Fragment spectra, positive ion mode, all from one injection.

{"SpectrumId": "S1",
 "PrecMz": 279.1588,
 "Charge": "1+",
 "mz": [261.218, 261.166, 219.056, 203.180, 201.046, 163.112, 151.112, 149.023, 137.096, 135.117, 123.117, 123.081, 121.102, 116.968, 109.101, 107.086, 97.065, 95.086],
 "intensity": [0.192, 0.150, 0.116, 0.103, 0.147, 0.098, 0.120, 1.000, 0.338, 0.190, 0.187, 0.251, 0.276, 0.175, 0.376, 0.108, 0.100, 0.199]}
Ion C16H23O4+, likely [M+H]+ of C16H22O4; structure open. (p = 0.92). Eluted at 77.8 min.
Peak assignments: 163.112 C11H15O+; 151.112 C10H15O+; 149.023 C8H5O3+; 137.096 C9H13O+; 135.117 C10H15+; 123.117 C9H15+; 123.081 C8H11O+; 121.102 C9H13+; 109.101 C8H13+; 107.086 C8H11+; 97.065 C6H9O+; 95.086 C7H11+
Possible structures for C16H22O4 [M+H]+ (probability): 0.20 Dibutyl phthalate, CCCCOC(=O)c1ccccc1C(=O)OCCCC; 0.05 Diisobutyl phthalate, CC(C)COC(=O)c1ccccc1C(=O)OCC(C)C; 0.75 other

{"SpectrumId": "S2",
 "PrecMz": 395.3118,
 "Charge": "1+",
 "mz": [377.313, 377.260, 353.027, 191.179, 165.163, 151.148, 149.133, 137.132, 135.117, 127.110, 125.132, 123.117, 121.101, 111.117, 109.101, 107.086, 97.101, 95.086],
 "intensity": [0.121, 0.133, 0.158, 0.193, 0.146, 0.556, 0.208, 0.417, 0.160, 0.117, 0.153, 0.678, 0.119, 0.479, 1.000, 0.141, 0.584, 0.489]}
Fragments with one fitting formula: 165.163 C12H21+, 151.148 C11H19+, 149.133 C11H17+, 137.132 C10H17+, 135.117 C10H15+, 125.132 C9H17+, 123.117 C9H15+, 121.101 C9H13+, 111.117 C8H15+, 109.101 C8H13+, 107.086 C8H11+, 97.101 C7H13+, 95.086 C7H11+. No confident formula. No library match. Eluted at 79.0 min.

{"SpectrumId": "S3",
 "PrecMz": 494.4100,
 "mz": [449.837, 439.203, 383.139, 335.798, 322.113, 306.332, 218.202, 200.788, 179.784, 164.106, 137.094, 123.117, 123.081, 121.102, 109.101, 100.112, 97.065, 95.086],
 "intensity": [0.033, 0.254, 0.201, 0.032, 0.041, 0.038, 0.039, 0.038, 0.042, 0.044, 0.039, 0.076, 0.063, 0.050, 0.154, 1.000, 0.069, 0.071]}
Fragments with one fitting formula: 123.117 C9H15+, 123.081 C8H11O+, 109.101 C8H13+, 100.112 C6H14N+, 95.086 C7H11+. Candidate ion formulas, none certain: C32H52N3O+ (score 0.44, explains 57%). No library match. Eluted at 77.3 min.

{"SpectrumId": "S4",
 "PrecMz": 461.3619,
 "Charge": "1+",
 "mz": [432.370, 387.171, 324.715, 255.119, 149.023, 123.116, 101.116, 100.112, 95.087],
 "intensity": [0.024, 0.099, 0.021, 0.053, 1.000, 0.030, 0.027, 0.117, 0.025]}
Ion C29H49O4+, likely [M+H]+ of C29H48O4; structure open. (p = 0.92). Eluted at 78.7 min.
Peak assignments: 149.023 C8H5O3+
Possible structures for C29H48O4 [M+H]+ (probability): 0.16 1-O-decyl 2-O-undecyl benzene-1,2-dicarboxylate, CCCCCCCCCCCOC(=O)c1ccccc1C(=O)OCCCCCCCCCC; 0.10 2-henicosoxycarbonylbenzoic acid, CCCCCCCCCCCCCCCCCCCCCOC(=O)c1ccccc1C(=O)O; 0.03 2-O-heptan-2-yl 1-O-tetradecyl benzene-1,2-dicarboxylate, CCCCCCCCCCCCCCOC(=O)c1ccccc1C(=O)OC(C)CCCCC; 0.71 other

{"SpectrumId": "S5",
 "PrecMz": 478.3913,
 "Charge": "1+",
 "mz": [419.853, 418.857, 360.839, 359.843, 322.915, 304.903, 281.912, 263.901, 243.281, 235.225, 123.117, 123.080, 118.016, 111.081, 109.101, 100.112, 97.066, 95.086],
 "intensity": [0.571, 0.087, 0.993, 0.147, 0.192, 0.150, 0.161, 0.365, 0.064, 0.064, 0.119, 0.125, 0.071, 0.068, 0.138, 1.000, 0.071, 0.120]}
Fragments with one fitting formula: 123.117 C9H15+, 123.080 C8H11O+, 111.081 C7H11O+, 109.101 C8H13+, 100.112 C6H14N+, 97.066 C6H9O+, 95.086 C7H11+. No confident formula. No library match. Eluted at 79.3 min.

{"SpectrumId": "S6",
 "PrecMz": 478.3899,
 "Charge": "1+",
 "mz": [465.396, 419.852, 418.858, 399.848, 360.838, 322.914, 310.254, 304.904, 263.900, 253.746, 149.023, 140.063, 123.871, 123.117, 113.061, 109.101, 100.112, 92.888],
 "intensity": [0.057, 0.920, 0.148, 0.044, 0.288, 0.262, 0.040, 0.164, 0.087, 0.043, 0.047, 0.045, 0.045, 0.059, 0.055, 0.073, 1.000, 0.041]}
Fragments with one fitting formula: 123.117 C9H15+, 109.101 C8H13+, 100.112 C6H14N+. No confident formula. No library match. Eluted at 78.2 min.

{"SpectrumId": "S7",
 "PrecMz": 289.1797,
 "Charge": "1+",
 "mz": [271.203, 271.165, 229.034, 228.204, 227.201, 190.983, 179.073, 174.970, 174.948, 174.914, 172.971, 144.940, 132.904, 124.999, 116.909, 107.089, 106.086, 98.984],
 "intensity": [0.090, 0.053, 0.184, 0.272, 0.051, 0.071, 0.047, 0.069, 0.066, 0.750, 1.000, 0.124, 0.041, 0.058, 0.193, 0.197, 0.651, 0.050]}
Best ion formula, uncertain: C18H25O3+. This scan alone may not settle the call. Some main peaks are unassigned, so the spectrum may be mixed. Eluted at 79.1 min.

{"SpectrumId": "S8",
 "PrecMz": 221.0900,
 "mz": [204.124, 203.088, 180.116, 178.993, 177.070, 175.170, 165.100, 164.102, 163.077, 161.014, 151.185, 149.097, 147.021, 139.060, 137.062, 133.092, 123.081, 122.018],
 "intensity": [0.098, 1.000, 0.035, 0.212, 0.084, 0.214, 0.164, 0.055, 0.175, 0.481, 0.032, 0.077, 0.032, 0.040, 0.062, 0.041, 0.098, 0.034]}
Fragments with one fitting formula: 123.081 C8H11O+. No confident formula. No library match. Eluted at 79.3 min.

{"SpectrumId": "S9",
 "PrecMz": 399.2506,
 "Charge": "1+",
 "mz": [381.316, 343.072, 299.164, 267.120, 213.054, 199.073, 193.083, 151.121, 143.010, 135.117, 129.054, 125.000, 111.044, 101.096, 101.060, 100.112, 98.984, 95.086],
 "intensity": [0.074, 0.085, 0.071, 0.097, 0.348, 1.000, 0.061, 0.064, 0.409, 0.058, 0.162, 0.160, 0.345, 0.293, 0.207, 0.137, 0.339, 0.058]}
[M+H]+ of C18H39O7P; probably Tri(butoxyethyl)phosphate, CCCCOCCOP(=O)(OCCOCCCC)OCCOCCCC or a near isomer. Class: Organic phosphoric acids and derivatives. (p = 0.84). Eluted at 77.9 min.
Peak assignments: 199.073 C6H16O5P+; 143.010 C2H8O5P+; 135.117 C10H15+; 129.054 C6H9O3+; 125.000 C2H6O4P+; 111.044 C6H7O2+; 101.096 C6H13O+; 101.060 C5H9O2+; 98.984 H4O4P+; 95.086 C7H11+
Possible structures for C18H39O7P [M+H]+ (probability): 0.40 Tri(butoxyethyl)phosphate, CCCCOCCOP(=O)(OCCOCCCC)OCCOCCCC; 0.60 other

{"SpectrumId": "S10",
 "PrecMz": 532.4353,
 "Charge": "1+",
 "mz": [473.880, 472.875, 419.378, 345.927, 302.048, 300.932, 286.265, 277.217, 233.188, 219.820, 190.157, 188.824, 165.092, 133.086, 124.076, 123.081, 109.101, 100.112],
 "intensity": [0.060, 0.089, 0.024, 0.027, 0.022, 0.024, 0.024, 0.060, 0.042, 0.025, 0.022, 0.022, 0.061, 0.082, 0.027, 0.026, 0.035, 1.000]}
Best ion formula, uncertain: C33H58NO4+. This scan alone may not settle the call. (p = 0.78). Eluted at 79.2 min.
Peak assignments: 277.217 C18H29O2+; 100.112 C6H14N+

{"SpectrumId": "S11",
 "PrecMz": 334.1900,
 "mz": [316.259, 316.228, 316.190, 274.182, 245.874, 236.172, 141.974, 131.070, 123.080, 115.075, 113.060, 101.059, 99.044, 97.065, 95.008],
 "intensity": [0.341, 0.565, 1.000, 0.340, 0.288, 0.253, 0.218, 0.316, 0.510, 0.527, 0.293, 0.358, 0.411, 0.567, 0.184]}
Fragments with one fitting formula: 131.070 C6H11O3+, 113.060 C6H9O2+, 99.044 C5H7O2+. No confident formula. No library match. Eluted at 77.4 min.

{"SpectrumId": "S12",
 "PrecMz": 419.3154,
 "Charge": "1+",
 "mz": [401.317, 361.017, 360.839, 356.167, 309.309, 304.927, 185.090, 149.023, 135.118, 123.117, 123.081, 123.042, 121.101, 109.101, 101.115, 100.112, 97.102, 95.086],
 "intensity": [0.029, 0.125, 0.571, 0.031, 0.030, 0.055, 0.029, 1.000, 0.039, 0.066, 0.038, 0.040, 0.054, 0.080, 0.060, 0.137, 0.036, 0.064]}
Tentatively Diisononyl phthalate, CC(C)CCCCCCOC(=O)c1ccccc1C(=O)OCCCCCCC(C)C or a related isomer (C26H42O4, [M+H]+). (p = 0.54). Eluted at 78.8 min.
Peak assignments: 149.023 C8H5O3+; 123.117 C9H15+; 121.101 C9H13+; 109.101 C8H13+; 95.086 C7H11+
Possible structures for C26H42O4 [M+H]+ (probability): 0.49 Diisononyl phthalate, CC(C)CCCCCCOC(=O)c1ccccc1C(=O)OCCCCCCC(C)C; 0.51 other

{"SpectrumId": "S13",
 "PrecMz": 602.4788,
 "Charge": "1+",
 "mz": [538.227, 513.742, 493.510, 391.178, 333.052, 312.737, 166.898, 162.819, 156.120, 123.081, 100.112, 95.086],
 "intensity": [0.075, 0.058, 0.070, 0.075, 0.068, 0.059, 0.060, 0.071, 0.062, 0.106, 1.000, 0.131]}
Best ion formula, uncertain: C37H64NO5+. (p = 0.53). Eluted at 77.4 min.
Peak assignments: 123.081 C8H11O+; 100.112 C6H14N+; 95.086 C7H11+
Possible structures for C37H63NO5 [M+H]+ (probability): 0.08 COC1CC23COCC(C)(C1OCC(C)(N)C(C)C)C2CCC1C3=CCC2(C)C(C(=O)O)C(C)(C(C)C(C)C)CCC12C; 0.04 CCC(N)(CC)COC1C(OC)CC23COCC1(C)C2CCC1C3=CCC2(C)C(C(=O)O)C(C)(C(C)C(C)C)CCC12C; 0.88 other

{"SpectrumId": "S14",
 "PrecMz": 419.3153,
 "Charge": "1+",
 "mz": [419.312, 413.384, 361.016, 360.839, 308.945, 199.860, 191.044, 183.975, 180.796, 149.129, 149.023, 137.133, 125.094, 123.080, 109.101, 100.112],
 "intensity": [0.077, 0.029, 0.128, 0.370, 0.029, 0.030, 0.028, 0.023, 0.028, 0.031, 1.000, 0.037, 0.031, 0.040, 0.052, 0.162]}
Ion C26H43O4+, likely [M+H]+ of C26H42O4; structure open. This scan alone may not settle the call. (p = 0.73). Eluted at 77.6 min.
Peak assignments: 419.312 precursor; 149.023 C8H5O3+; 109.101 C8H13+
Possible structures for C26H42O4 [M+H]+ (probability): 0.07 Diisononyl phthalate, CC(C)CCCCCCOC(=O)c1ccccc1C(=O)OCCCCCCC(C)C; 0.04 Octyl decyl phthalate, CCCCCCCCCCOC(=O)c1ccccc1C(=O)OCCCCCCCC; 0.89 other

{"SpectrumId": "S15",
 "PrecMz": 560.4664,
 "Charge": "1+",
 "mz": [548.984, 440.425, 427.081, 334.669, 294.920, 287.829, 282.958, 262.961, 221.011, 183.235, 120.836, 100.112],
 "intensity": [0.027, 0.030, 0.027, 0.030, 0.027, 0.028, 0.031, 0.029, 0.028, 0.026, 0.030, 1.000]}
Best ion formula, uncertain: C35H62NO4+. (p = 0.82). Eluted at 77.6 min.
Peak assignments: 100.112 C6H14N+

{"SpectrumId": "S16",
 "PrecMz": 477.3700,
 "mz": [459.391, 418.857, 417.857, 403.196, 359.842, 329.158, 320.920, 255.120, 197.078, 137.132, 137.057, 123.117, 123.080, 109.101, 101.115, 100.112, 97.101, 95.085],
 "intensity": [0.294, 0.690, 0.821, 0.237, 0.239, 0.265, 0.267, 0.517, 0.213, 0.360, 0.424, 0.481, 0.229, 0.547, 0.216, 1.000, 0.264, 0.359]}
Fragments with one fitting formula: 137.132 C10H17+, 123.117 C9H15+, 109.101 C8H13+, 100.112 C6H14N+, 97.101 C7H13+, 95.085 C7H11+. No confident formula. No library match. Eluted at 79.8 min.

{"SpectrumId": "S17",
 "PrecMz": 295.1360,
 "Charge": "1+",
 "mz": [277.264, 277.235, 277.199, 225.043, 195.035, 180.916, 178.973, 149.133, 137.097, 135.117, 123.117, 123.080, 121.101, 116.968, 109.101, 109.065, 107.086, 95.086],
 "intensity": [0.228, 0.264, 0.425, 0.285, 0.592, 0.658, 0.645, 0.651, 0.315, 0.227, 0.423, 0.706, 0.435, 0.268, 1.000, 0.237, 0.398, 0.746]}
Reads as siloxane background ion. This scan alone may not settle the call. (p = 0.93). Eluted at 77.6 min.

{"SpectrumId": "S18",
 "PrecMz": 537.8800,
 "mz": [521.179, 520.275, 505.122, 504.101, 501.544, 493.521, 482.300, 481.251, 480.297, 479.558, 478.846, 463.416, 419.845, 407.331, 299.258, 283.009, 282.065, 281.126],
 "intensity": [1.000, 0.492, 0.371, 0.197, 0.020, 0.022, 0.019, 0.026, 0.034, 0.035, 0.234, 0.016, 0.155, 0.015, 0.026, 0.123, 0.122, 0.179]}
Reads as inorganic or metal-containing ion. This scan alone may not settle the call. (p = 0.78). Eluted at 78.9 min.

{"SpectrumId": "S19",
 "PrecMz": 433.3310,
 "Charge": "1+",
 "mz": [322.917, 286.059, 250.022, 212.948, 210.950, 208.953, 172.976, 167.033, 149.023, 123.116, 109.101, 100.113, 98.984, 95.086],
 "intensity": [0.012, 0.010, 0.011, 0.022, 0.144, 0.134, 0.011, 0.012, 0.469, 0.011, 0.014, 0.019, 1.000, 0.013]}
Best ion formula, uncertain: C27H45O4+. Some main peaks are unassigned, so the spectrum may be mixed. Eluted at 79.2 min.

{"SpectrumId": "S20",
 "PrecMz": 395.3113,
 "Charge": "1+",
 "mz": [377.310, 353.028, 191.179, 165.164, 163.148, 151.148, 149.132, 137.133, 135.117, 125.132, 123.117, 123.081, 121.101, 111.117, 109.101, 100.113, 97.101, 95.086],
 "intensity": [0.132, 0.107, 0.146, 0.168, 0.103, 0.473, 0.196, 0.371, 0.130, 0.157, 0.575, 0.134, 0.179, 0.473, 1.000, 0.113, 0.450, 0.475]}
Fragments with one fitting formula: 165.164 C12H21+, 163.148 C12H19+, 151.148 C11H19+, 149.132 C11H17+, 137.133 C10H17+, 135.117 C10H15+, 125.132 C9H17+, 123.117 C9H15+, 123.081 C8H11O+, 121.101 C9H13+, 111.117 C8H15+, 109.101 C8H13+, 100.113 C6H14N+, 97.101 C7H13+, 95.086 C7H11+. Candidate ion formulas, none certain: C19H43N2O6+ (score 0.20, explains 90%). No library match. Eluted at 77.9 min.

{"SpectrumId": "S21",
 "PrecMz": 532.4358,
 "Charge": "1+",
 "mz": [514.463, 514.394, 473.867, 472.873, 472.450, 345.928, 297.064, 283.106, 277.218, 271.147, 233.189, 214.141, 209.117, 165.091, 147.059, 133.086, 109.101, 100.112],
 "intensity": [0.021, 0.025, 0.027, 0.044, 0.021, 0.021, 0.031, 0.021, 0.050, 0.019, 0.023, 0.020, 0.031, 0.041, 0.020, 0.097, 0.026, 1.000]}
Candidate ion formulas, none certain: C33H58NO4+ (score 0.80, explains 47%). Under C33H58NO4+: fragment formulas: 165.091 C10H13O2+, 100.112 C6H14N+. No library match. Eluted at 78.1 min.

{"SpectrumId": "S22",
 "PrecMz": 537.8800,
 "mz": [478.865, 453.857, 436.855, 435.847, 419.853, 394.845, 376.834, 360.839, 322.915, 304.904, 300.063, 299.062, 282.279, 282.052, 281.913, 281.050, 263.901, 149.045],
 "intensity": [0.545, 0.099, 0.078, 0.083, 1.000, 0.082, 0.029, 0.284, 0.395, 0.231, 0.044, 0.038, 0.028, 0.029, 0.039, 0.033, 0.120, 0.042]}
Reads as inorganic or metal-containing ion. (p = 0.80). Eluted at 77.8 min.

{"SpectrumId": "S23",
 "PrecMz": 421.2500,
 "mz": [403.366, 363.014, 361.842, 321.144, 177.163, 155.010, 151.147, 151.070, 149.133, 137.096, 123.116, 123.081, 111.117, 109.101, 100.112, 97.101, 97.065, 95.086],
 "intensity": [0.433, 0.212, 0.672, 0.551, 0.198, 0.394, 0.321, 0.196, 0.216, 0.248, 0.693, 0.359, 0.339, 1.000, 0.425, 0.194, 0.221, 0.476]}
Fragments with one fitting formula: 137.096 C9H13O+, 123.116 C9H15+, 123.081 C8H11O+, 111.117 C8H15+, 109.101 C8H13+, 100.112 C6H14N+, 97.101 C7H13+, 95.086 C7H11+. No confident formula. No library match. Eluted at 78.5 min.

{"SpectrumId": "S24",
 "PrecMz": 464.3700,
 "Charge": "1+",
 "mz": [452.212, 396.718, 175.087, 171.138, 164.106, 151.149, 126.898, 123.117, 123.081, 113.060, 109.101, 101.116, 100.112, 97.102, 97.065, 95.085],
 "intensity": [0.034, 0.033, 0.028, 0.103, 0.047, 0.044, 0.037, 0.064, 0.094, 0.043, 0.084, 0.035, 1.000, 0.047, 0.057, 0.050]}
Fragments with one fitting formula: 123.117 C9H15+, 123.081 C8H11O+, 109.101 C8H13+, 100.112 C6H14N+, 97.065 C6H9O+. No confident formula. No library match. Eluted at 77.3 min.

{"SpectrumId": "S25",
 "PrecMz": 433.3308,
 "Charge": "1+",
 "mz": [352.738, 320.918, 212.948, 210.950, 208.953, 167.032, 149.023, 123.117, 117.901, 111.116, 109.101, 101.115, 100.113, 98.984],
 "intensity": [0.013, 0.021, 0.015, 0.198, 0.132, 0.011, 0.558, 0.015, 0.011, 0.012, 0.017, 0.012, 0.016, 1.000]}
Best ion formula, uncertain: C27H45O4+. Some main peaks are unassigned, so the spectrum may be mixed. Eluted at 78.0 min.

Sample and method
Organism: Mus musculus
Mass spectrometer: LTQ Orbitrap Velos
Time: 7 days
Method: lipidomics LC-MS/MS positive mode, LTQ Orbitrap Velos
Material: lung
Project: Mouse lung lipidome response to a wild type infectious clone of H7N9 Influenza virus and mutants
Keywords: omics, lipidomics, H7N9
